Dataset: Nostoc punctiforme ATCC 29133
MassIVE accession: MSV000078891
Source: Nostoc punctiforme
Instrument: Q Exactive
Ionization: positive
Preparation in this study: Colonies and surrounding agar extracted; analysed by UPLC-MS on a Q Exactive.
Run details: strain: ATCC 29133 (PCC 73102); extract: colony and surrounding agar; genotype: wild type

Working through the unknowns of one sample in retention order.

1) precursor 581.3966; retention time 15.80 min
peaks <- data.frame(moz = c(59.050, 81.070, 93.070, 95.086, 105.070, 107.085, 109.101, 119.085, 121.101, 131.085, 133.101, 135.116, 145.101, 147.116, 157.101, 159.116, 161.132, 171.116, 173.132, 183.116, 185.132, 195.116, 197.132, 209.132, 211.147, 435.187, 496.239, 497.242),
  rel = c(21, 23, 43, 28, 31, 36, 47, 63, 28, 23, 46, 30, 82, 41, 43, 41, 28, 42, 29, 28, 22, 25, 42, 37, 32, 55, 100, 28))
Fragments with one fitting formula: 121.101 C9H13+, 119.085 C9H11+, 109.101 C8H13+, 107.085 C8H11+, 105.070 C8H9+, 95.086 C7H11+, 93.070 C7H9+, 81.070 C6H9+.

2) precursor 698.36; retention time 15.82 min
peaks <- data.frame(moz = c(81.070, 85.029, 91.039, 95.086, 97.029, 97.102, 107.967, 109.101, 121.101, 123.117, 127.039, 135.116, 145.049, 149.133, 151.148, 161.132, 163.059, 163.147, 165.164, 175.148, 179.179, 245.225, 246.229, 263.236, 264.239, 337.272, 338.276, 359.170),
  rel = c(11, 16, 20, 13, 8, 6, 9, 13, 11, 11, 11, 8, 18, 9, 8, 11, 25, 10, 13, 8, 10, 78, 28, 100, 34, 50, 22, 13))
Fragments with one fitting formula: 165.164 C12H21+, 123.117 C9H15+, 121.101 C9H13+, 109.101 C8H13+, 95.086 C7H11+, 91.039 C3H7O3+, 85.029 C4H5O2+, 81.070 C6H9+.

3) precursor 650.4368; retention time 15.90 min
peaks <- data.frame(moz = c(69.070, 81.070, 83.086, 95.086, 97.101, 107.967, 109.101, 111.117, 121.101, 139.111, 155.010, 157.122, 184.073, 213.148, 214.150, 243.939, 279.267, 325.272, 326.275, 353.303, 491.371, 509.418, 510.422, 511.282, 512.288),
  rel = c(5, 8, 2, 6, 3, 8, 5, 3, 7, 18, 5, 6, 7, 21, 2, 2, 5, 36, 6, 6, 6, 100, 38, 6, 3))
Fragments with one fitting formula: 121.101 C9H13+, 109.101 C8H13+, 95.086 C7H11+, 81.070 C6H9+, 69.070 C5H9+.

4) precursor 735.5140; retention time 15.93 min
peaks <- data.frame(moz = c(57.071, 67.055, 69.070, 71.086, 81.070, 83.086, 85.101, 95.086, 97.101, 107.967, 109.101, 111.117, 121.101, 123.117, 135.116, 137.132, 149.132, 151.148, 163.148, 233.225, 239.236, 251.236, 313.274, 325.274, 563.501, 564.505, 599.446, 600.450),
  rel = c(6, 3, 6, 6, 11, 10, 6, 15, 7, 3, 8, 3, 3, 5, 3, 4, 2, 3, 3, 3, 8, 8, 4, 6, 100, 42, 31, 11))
Fragments with one fitting formula: 109.101 C8H13+, 97.101 C7H13+, 95.086 C7H11+, 83.086 C6H11+, 81.070 C6H9+, 71.086 C5H11+, 69.070 C5H9+, 57.071 C4H9+.

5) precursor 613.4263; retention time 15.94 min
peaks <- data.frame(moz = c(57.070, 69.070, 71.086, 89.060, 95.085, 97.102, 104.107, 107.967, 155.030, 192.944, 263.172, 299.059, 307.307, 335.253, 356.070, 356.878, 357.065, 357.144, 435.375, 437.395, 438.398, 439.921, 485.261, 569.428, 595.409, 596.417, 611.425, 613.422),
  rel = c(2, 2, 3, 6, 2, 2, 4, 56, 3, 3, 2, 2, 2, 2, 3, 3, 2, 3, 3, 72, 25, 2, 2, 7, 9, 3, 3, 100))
Fragments with one fitting formula: 104.107 C5H14NO+, 89.060 C4H9O2+.

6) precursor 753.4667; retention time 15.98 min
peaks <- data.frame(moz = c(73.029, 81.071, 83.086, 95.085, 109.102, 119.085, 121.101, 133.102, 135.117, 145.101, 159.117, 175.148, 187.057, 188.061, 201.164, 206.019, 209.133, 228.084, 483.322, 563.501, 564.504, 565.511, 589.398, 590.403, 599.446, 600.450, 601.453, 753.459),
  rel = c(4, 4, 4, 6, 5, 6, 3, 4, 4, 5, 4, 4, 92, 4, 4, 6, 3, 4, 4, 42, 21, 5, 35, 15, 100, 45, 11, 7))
Fragments with one fitting formula: 119.085 C9H11+, 95.085 C7H11+.

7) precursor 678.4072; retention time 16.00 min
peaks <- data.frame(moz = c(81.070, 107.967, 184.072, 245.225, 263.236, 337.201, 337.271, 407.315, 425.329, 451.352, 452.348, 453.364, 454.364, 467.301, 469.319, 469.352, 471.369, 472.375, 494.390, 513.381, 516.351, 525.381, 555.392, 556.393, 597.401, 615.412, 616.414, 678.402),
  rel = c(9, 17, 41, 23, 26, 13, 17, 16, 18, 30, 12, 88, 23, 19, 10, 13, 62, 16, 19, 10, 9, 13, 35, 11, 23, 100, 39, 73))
Fragments with one fitting formula: 81.070 C6H9+.

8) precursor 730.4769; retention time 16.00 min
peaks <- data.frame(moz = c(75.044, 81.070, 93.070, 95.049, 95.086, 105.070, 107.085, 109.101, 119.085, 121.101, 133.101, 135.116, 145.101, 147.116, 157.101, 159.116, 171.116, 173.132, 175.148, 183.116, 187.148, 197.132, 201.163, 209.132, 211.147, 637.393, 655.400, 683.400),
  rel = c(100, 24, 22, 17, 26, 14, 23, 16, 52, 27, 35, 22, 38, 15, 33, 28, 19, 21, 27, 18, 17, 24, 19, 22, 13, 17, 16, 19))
Fragments with one fitting formula: 121.101 C9H13+, 119.085 C9H11+, 107.085 C8H11+, 95.086 C7H11+, 95.049 C6H7O+, 93.070 C7H9+, 81.070 C6H9+, 75.044 C3H7O2+.

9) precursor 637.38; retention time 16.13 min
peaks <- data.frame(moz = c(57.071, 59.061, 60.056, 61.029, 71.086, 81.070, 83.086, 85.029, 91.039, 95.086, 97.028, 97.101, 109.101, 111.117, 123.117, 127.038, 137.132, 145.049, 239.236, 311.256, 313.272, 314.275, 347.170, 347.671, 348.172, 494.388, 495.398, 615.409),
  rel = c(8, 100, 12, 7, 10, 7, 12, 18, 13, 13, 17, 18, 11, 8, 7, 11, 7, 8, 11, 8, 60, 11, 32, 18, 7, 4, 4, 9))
Fragments with one fitting formula: 109.101 C8H13+, 97.101 C7H13+, 97.028 C5H5O2+, 95.086 C7H11+, 91.039 C3H7O3+, 85.029 C4H5O2+, 83.086 C6H11+, 59.061 C2H7N2+.

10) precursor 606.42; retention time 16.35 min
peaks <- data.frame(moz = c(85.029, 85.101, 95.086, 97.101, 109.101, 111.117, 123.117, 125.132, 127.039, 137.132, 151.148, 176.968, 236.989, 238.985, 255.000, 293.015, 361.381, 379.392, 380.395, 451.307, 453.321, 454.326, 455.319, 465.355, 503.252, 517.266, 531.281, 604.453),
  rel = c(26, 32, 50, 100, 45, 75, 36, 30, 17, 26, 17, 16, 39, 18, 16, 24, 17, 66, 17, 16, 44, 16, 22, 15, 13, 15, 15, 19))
Fragments with one fitting formula: 125.132 C9H17+, 123.117 C9H15+, 111.117 C8H15+, 109.101 C8H13+, 97.101 C7H13+, 95.086 C7H11+, 85.101 C6H13+, 85.029 C4H5O2+.

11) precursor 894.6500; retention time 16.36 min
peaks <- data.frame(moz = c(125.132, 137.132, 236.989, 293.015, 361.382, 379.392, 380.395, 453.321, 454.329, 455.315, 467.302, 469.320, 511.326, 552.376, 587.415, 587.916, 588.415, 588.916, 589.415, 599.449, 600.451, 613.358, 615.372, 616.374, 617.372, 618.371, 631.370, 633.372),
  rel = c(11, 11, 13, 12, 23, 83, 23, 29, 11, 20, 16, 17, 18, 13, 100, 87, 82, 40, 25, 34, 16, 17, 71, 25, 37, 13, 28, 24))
Fragments with one fitting formula: 125.132 C9H17+.

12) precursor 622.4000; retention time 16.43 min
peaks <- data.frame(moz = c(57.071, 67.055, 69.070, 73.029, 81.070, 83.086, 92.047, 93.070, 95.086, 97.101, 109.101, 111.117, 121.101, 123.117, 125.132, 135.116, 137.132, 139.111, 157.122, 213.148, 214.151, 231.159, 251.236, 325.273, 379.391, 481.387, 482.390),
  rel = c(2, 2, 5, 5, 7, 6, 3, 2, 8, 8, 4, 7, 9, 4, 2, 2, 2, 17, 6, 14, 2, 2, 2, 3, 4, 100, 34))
Fragments with one fitting formula: 121.101 C9H13+, 111.117 C8H15+, 97.101 C7H13+, 95.086 C7H11+, 83.086 C6H11+, 81.070 C6H9+, 69.070 C5H9+.

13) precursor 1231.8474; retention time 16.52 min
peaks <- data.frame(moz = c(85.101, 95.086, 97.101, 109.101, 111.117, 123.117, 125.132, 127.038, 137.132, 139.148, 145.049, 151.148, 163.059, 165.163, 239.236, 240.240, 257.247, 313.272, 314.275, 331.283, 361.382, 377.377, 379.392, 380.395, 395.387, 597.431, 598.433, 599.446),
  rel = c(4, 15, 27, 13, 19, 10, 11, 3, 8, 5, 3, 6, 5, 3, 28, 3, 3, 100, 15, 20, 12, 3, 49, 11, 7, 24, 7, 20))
Fragments with one fitting formula: 125.132 C9H17+, 123.117 C9H15+, 111.117 C8H15+, 109.101 C8H13+, 97.101 C7H13+, 95.086 C7H11+.

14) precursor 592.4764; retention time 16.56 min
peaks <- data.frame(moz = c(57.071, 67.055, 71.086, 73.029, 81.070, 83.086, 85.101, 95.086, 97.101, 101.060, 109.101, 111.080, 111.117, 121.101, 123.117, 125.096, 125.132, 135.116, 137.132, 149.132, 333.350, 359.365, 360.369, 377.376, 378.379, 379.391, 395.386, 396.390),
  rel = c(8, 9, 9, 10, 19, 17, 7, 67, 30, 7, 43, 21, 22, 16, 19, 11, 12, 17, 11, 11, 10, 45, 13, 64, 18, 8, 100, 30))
Fragments with one fitting formula: 135.116 C10H15+, 123.117 C9H15+, 111.117 C8H15+, 109.101 C8H13+, 97.101 C7H13+, 95.086 C7H11+, 83.086 C6H11+, 81.070 C6H9+.

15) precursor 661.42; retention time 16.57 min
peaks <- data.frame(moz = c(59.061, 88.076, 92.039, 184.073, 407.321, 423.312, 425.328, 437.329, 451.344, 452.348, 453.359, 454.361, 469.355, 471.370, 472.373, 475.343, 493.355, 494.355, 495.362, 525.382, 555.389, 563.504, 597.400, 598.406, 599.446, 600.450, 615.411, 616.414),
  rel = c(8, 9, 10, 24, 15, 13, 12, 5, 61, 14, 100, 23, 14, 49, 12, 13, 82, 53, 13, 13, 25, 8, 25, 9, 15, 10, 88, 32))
Fragments with one fitting formula: 88.076 C4H10NO+, 59.061 C2H7N2+.

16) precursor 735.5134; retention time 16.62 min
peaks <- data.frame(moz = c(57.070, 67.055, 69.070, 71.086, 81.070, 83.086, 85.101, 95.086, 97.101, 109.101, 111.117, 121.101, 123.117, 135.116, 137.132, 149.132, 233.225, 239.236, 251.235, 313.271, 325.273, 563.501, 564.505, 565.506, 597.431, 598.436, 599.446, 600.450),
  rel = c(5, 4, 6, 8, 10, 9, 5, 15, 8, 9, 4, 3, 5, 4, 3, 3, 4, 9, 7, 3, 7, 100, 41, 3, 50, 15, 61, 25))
Fragments with one fitting formula: 109.101 C8H13+, 97.101 C7H13+, 95.086 C7H11+, 83.086 C6H11+, 81.070 C6H9+, 71.086 C5H11+, 69.070 C5H9+, 57.070 C4H9+.

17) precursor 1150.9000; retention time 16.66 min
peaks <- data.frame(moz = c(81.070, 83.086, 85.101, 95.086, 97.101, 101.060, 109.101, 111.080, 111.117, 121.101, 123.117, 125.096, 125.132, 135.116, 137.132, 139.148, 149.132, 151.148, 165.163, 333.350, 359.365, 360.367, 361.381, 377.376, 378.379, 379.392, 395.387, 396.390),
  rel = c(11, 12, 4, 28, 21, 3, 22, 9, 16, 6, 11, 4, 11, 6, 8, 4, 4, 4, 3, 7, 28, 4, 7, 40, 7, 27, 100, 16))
Fragments with one fitting formula: 125.132 C9H17+, 123.117 C9H15+, 111.117 C8H15+, 109.101 C8H13+, 97.101 C7H13+, 95.086 C7H11+, 83.086 C6H11+, 81.070 C6H9+.

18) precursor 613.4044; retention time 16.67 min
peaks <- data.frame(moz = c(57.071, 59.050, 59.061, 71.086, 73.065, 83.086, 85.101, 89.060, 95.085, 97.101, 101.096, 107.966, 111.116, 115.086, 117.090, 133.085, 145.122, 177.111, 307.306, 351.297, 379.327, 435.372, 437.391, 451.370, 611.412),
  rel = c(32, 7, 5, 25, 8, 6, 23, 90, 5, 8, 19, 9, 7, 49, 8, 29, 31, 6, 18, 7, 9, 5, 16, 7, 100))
Fragments with one fitting formula: 115.086 C5H11N2O+, 111.116 C8H15+, 97.101 C7H13+, 89.060 C4H9O2+, 85.101 C6H13+, 73.065 C4H9O+, 71.086 C5H11+, 57.071 C4H9+.

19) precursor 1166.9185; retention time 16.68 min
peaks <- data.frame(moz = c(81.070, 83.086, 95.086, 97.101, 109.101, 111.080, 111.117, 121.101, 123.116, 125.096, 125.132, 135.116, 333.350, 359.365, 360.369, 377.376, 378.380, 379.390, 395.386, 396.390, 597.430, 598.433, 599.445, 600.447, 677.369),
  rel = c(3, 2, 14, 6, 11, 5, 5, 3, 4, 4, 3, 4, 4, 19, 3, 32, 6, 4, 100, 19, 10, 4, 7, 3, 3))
Fragments with one fitting formula: 111.117 C8H15+, 109.101 C8H13+, 97.101 C7H13+, 95.086 C7H11+.
